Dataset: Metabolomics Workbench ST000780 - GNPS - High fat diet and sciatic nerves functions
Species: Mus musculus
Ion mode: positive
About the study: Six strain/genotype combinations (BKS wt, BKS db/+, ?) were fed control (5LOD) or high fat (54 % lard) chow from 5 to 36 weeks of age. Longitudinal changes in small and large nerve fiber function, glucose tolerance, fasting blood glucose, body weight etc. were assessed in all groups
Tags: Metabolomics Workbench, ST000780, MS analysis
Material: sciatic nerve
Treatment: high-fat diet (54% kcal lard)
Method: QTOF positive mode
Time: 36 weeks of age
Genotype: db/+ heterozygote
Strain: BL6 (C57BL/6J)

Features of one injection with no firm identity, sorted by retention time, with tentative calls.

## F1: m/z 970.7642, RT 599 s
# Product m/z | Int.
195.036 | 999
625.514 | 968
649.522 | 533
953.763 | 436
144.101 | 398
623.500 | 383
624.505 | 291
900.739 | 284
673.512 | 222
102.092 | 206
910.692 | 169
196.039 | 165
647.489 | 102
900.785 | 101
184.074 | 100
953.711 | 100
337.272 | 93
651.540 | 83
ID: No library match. Formula: undetermined. By mass alone: 102.092 C5H12NO+.

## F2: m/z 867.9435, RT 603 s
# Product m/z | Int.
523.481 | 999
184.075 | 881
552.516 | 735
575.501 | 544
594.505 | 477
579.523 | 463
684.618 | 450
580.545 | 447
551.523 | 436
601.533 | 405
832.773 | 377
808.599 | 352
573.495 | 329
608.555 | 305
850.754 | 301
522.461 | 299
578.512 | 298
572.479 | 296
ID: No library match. Formula: undetermined.

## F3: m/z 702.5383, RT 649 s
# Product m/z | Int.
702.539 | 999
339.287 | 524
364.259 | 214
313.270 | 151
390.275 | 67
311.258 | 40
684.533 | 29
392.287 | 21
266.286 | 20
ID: The ion is C39H77NO7P+.

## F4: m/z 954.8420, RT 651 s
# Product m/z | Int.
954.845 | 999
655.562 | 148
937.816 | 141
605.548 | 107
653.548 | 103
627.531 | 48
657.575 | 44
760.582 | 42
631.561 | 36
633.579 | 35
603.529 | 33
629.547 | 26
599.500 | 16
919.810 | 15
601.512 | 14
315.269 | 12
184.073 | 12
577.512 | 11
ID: The ion is C61H112NO6+.

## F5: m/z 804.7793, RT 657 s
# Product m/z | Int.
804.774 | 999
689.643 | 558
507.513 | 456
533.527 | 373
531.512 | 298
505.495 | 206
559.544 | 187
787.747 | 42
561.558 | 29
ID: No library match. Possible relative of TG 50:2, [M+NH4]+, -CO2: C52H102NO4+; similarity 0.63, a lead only. Formula: undetermined.

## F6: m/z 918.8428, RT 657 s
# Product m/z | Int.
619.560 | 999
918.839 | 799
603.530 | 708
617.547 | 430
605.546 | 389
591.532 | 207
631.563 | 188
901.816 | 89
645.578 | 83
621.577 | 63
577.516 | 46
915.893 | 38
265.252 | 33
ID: Ion formula probably C58H110NO6+. The selected precursor is its M+2 isotope peak.

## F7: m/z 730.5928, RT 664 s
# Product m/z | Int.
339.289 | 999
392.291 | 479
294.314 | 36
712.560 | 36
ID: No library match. Candidate ion formulas, none certain: C45H80NO6+ (score 0.31, explains 91%).

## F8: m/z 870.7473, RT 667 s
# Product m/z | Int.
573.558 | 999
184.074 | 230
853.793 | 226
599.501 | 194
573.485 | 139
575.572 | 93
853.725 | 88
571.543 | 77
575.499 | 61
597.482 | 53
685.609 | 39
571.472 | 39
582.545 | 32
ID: Ion formula probably C55H100NO6+. (p = 0.69)

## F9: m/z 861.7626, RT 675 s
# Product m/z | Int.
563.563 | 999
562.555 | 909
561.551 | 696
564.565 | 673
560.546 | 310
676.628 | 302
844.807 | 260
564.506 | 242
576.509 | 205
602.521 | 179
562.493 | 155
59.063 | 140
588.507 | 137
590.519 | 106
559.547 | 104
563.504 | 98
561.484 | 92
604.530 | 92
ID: Ion formula probably C53H101N2O6+. Another ion of the same compound would help confirm this. (p = 0.53)

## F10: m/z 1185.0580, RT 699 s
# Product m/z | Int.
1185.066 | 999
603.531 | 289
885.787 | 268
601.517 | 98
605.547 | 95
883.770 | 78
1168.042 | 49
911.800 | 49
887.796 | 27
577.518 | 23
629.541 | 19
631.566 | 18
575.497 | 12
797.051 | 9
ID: Ion formula probably C75H140NO8+. The selected precursor is its M+2 isotope peak.

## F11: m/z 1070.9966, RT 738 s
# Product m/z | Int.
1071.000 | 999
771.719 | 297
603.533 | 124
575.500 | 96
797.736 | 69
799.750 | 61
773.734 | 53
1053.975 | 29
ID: Ion formula probably C69H132NO6+.

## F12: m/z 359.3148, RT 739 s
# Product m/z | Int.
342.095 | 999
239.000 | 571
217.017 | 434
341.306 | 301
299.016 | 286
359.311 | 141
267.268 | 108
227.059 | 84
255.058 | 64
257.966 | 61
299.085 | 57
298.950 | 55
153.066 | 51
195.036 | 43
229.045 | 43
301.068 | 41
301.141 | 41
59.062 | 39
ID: The ion is C21H43O4+.

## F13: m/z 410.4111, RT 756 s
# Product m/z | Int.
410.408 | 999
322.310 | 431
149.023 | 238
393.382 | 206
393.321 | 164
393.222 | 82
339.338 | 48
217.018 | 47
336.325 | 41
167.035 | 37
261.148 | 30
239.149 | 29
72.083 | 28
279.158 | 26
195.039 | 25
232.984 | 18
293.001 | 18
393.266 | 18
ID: Likely formula C25H51N3O ([M+H]+, ion C25H52N3O+).

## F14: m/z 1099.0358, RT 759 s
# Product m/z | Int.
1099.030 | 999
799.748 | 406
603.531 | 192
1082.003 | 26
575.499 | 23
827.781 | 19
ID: Ion formula probably C71H136NO6+. A better scan would help confirm this.

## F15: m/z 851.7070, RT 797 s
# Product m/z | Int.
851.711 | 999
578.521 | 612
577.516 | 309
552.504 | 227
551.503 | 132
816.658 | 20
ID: Ion formula probably C53H96NaO6+. Another ion of the same compound would help confirm this.

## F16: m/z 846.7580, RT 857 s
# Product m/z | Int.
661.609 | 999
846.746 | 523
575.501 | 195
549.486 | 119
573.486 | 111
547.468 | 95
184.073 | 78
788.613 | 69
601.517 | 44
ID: The ion is C53H100NO6+.

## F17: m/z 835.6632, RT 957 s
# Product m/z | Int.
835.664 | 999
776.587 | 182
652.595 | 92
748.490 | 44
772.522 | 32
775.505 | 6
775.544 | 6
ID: The ion is C47H93N2NaO6P+.

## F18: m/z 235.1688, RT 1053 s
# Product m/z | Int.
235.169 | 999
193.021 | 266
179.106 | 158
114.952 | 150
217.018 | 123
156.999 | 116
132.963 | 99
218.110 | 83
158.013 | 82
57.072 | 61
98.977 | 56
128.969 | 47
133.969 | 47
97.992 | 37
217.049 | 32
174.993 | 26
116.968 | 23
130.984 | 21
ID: Likely formula C15H22O2 ([M+H]+, ion C15H23O2+).

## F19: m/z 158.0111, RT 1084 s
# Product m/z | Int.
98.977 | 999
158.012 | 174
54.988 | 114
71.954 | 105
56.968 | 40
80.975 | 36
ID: Likely inorganic or metal-containing ion. (p = 0.80)

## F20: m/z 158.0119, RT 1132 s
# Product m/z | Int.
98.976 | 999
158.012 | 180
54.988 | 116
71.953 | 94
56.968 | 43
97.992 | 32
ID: Likely inorganic or metal-containing ion. (p = 0.80)

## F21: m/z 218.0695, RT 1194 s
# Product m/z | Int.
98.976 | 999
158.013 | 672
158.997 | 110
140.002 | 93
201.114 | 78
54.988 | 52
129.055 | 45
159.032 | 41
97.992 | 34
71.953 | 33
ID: Probably not a sample metabolite as such: calcium adduct ion, CaC7H16NO4+. (p = 0.62)
